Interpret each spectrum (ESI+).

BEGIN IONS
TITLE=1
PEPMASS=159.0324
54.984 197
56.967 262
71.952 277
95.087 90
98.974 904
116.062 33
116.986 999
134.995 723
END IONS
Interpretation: Reads as inorganic or metal-containing ion. Estimated probability 0.80. It comes off at 9.6 min.

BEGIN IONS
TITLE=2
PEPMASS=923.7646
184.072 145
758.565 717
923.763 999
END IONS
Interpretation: Best ion formula, uncertain: C59H103O7+. Another ion of the same compound would help confirm this. It comes off at 9.5 min.

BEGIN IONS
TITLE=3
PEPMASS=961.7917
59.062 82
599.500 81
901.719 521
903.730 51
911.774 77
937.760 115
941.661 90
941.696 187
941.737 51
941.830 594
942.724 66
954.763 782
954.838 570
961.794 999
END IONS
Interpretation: Best ion formula, uncertain: C61H105N2O6+. Another ion of the same compound would help confirm this. Some main peaks are unassigned, so the spectrum may be mixed. It comes off at 10.1 min.

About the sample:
Sample origin: Mus musculus
Study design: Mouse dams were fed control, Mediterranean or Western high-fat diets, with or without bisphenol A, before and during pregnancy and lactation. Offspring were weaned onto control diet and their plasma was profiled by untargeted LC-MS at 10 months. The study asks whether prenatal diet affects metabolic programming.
Sample metadata: material: plasma; time: 10 months; treatment: maternal control diet plus BPA
Data set: Metabolomics Workbench ST000670 - GNPS - Exposure to high fat diets and bisphenol
Accession: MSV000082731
